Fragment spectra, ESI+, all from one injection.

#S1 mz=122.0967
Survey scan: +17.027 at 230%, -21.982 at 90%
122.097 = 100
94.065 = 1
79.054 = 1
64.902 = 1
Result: C8H12N+; most likely C8H11N as [M+H]+. No structure assigned. Confidence 0.82. RT 9.7 min. Energy setting: 30.
Chance of each structure for C8H11N [M+H]+: N-ethylaniline, CCNc1ccccc1 0.27; 2-Ethylaniline, CCc1ccccc1N 0.07; other 0.66
Annotated peaks: 79.054: C6H7+; 94.065: C6H8N+; 122.097: C8H12N+ (precursor)

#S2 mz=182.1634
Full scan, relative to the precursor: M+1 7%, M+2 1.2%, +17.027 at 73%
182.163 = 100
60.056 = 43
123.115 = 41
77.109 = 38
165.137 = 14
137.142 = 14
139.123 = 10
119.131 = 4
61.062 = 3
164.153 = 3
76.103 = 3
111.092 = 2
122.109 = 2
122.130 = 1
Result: Losses from the precursor: NH3 to 165.137, CH3NO to 137.142. Formula: undetermined. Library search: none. RT 9.7 min. Energy setting: 30.

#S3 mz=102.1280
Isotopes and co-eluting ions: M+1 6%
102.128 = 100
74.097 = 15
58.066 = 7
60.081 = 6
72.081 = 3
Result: [M+H]+ of C6H15N; best candidate, uncertain: Triethylamine, CCN(CC)CC. Likely class: Organonitrogen compounds. Confidence 0.59. RT 9.7 min. Energy setting: 30.
Chance of each structure for C6H15N [M+H]+: Triethylamine, CCN(CC)CC 0.59; other 0.41
Annotated peaks: 58.066: C3H8N+; 60.081: C3H10N+; 72.081: C4H10N+; 74.097: C4H12N+; 102.128: C6H16N+ (precursor)

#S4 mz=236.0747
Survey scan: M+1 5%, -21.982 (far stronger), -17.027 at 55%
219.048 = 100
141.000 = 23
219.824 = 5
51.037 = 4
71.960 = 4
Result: Ion formula probably C12H14NO2S+. Confidence 0.52. RT 9.7 min. Energy setting: 30.
Annotated peaks: 141.000: C6H5O2S+; 219.048: C12H11O2S+

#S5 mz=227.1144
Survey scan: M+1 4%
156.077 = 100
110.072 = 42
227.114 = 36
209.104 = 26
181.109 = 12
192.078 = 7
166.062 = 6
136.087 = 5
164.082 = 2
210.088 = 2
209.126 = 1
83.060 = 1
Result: [M+H]+ of C9H14N4O3; a weak lead is Alanylhistidine, CC(N)C(=O)NC(Cc1cnc[nH]1)C(=O)O or something close to it. Likely class: Carboxylic acids and derivatives. Confidence 0.66. RT 9.8 min. Energy setting: 30.
Chance of each structure for C9H14N4O3 [M+H]+: Alanylhistidine, CC(N)C(=O)NC(Cc1cnc[nH]1)C(=O)O 0.66; 2,5-diamino-3-(1H-imidazol-5-yl)-4-oxohexanoic acid, CC(N)C(=O)C(c1cnc[nH]1)C(N)C(=O)O 0.06; other 0.28
Annotated peaks: 110.072: C5H8N3+; 136.087: C7H10N3+; 156.077: C6H10N3O2+; 166.062: C7H8N3O2+; 181.109: C8H13N4O+; 192.078: C9H10N3O2+; 209.104: C9H13N4O2+; 227.114: C9H15N4O3+ (precursor)

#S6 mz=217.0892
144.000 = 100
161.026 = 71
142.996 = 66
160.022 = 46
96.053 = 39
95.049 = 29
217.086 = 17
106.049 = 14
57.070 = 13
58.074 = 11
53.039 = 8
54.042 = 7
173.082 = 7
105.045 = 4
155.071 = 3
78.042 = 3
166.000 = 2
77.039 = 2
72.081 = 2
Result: Probably not a sample metabolite as such: magnesium adduct ion, MgC4H16N3O4Na+. Confidence 0.55. RT 9.8 min. Energy setting: 30.

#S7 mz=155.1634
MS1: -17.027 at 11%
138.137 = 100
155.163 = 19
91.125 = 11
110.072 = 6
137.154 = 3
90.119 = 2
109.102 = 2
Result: Losses from the precursor: NH3 to 138.137. Formula: undetermined. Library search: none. RT 9.8 min. Energy setting: 30.

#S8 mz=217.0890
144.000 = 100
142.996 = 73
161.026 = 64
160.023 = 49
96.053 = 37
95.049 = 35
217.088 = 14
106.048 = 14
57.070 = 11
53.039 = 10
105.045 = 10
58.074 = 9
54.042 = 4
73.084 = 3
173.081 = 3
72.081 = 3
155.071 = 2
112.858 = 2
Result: Probably not a sample metabolite as such: magnesium adduct ion, MgC4H16N3O4Na+. Confidence 0.55. RT 9.8 min. Energy setting: 30.

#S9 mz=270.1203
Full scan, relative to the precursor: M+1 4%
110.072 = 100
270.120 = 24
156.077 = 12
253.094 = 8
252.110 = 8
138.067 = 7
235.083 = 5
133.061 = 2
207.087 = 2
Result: [M+H]+ of C10H15N5O4; a weak lead is Histidinyl-Asparagine, NC(=O)CC(NC(=O)C(N)Cc1cnc[nH]1)C(=O)O or something close to it. Likely class: Carboxylic acids and derivatives. Confidence 0.52. RT 9.9 min. Energy setting: 30.
Chance of each structure for C10H15N5O4 [M+H]+: Histidinyl-Asparagine, NC(=O)CC(NC(=O)C(N)Cc1cnc[nH]1)C(=O)O 0.07; Asparaginyl-Histidine, NC(=O)CC(N)C(=O)NC(Cc1c[nH]cn1)C(=O)O 0.06; other 0.87
Annotated peaks: 110.072: C5H8N3+; 138.067: C6H8N3O+; 156.077: C6H10N3O2+; 235.083: C10H11N4O3+; 252.110: C10H14N5O3+; 253.094: C10H13N4O4+; 270.120: C10H16N5O4+ (precursor)

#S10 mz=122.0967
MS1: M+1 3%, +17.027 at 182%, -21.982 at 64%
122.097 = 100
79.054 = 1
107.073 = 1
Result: C8H12N+; most likely C8H11N as [M+H]+. No structure assigned. A better scan would help confirm this. Confidence 0.91. RT 9.9 min. Energy setting: 30.
Chance of each structure for C8H11N [M+H]+: 5-Ethyl-2-methylpyridine, CCc1ccc(C)nc1 0.34; 3,5-Xylidine, Cc1cc(C)cc(N)c1 0.09; 2-Ethylaniline, CCc1ccccc1N 0.07; other 0.50
Annotated peaks: 79.054: C6H7+; 107.073: C7H9N+•; 122.097: C8H12N+ (precursor)

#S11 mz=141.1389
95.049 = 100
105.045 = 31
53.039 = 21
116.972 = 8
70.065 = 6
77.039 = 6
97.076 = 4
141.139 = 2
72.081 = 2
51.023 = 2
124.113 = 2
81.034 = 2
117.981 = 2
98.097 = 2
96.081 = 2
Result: C8H17N2+; most likely C8H16N2 as [M+H]+. No structure assigned. Some main peaks are unassigned, so the spectrum may be mixed. The spectrum may be mixed. RT 9.9 min. Energy setting: 30.

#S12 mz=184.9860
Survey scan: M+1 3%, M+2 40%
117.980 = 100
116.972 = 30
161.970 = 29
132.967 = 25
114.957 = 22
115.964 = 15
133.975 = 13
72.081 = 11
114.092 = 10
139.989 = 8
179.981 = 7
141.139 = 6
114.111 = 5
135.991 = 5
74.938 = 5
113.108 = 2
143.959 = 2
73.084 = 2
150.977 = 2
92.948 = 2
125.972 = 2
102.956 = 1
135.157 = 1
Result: Reads as inorganic or metal-containing ion. Confidence 0.80. RT 9.9 min. Energy setting: 30.

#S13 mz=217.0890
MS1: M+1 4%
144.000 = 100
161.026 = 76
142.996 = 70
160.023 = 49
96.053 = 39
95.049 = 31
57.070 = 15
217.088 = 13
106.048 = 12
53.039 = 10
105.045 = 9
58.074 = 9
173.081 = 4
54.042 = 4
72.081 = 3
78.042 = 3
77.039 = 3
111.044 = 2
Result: Probably not a sample metabolite as such: magnesium adduct ion, MgC4H16N3O4Na+. Confidence 0.55. RT 9.9 min. Energy setting: 30.

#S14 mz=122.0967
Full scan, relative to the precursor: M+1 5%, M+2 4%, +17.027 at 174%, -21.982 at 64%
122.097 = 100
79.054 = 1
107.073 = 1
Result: C8H12N+; most likely C8H11N as [M+H]+. No structure assigned. A better scan would help confirm this. Confidence 0.75. RT 9.9 min. Energy setting: 30.
Chance of each structure for C8H11N [M+H]+: 2,4,6-Trimethylpyridine, Cc1cc(C)nc(C)c1 0.37; 2,6-Xylidine, Cc1cccc(C)c1N 0.03; 1,4-dimethylazepine, CC1=CC=CN(C)C=C1 0.03; other 0.57
Annotated peaks: 79.054: C6H7+; 107.073: C7H9N+•; 122.097: C8H12N+ (precursor)

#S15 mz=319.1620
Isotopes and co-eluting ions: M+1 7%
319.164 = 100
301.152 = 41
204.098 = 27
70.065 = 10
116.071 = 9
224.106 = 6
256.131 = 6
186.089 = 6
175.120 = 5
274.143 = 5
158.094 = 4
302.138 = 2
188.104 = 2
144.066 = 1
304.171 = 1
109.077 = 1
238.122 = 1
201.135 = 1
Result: Losses from the precursor: H2O to 301.152. Ranked ion formulas (unconfirmed): C12H23N4O6+ (56% of fragment height). The first would be C12H22N4O6 as [M+H]+. If C12H23N4O6+: fragment formulas: 301.152 C12H21N4O5+, 204.098 C7H14N3O4+, 188.104 C7H14N3O3+, 175.120 C6H15N4O2+, 158.094 C6H12N3O2+, 116.071 C5H10NO2+, 70.065 C4H8N+. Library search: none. RT 9.9 min. Energy setting: 30.

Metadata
Mass spectrometer: Thermo Q Exactive Plus Orbitrap
Study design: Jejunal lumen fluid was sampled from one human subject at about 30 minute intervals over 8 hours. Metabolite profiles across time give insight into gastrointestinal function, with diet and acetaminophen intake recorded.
Sample metadata: run type: pooled QC; method: HILIC, positive mode; material: Jejunum
Dataset: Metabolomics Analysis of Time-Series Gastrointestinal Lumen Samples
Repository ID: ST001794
